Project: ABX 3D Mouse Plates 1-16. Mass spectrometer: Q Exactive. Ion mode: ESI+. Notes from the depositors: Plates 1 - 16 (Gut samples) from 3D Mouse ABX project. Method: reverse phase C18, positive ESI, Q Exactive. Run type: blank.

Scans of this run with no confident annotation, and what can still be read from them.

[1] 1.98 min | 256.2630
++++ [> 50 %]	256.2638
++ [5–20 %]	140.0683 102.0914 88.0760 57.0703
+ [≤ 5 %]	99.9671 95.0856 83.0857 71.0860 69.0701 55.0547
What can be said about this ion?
No formula scored well. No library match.

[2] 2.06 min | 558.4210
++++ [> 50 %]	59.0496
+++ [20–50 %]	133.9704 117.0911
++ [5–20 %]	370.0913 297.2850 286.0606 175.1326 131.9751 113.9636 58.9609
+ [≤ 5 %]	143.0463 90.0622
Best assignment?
No formula scored well. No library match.

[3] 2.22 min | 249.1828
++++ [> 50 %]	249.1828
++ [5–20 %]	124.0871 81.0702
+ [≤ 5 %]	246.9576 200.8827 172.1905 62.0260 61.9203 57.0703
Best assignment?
No formula scored well. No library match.

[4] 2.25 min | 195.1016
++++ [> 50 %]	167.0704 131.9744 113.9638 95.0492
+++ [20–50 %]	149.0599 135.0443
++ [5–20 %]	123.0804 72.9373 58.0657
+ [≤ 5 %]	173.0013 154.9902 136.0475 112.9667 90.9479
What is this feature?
No formula scored well. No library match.

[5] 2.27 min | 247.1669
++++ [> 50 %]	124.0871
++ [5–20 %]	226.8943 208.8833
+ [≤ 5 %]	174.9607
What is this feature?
The ion at 124.0871 would be the monomer if this is a proton-bound dimer. No formula scored well. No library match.

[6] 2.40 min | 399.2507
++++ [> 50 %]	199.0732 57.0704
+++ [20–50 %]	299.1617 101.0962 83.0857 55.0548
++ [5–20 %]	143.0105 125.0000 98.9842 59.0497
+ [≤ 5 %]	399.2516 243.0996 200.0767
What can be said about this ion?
No formula scored well. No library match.

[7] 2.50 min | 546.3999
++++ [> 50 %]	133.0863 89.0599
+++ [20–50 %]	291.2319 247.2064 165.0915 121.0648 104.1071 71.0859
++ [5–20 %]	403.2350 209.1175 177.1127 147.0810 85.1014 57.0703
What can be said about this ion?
No formula scored well. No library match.

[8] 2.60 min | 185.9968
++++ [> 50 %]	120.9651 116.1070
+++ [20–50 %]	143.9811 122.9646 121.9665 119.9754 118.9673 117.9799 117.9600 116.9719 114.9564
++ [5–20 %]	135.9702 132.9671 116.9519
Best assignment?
Reads as inorganic or metal-containing ion.

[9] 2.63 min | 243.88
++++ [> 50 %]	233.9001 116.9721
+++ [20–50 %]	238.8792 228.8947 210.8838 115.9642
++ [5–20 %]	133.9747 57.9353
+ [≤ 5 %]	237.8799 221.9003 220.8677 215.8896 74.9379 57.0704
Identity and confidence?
Reads as inorganic or metal-containing ion.

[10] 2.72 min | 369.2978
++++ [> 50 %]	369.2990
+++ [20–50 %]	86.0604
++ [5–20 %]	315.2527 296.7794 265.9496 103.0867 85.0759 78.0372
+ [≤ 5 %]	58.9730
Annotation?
No formula scored well. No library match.

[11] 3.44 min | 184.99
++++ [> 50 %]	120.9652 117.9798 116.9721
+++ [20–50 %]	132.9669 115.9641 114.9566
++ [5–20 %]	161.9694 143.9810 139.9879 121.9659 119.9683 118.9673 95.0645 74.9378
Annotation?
Reads as inorganic or metal-containing ion.

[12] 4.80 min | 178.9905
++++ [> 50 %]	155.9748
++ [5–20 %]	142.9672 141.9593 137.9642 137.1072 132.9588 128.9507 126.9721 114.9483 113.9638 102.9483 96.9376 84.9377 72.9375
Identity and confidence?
No formula scored well. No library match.

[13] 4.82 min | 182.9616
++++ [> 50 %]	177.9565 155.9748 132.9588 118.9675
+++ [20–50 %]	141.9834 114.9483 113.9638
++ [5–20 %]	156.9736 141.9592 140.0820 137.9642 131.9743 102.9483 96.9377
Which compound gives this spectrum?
Reads as inorganic or metal-containing ion.

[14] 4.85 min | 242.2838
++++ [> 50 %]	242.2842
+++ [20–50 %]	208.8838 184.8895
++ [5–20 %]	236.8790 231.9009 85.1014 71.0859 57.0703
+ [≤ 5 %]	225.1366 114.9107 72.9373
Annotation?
No formula scored well. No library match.

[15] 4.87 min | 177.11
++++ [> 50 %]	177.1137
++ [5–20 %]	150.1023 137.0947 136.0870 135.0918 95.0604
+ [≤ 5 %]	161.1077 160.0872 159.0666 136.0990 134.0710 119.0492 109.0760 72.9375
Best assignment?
No formula scored well. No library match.
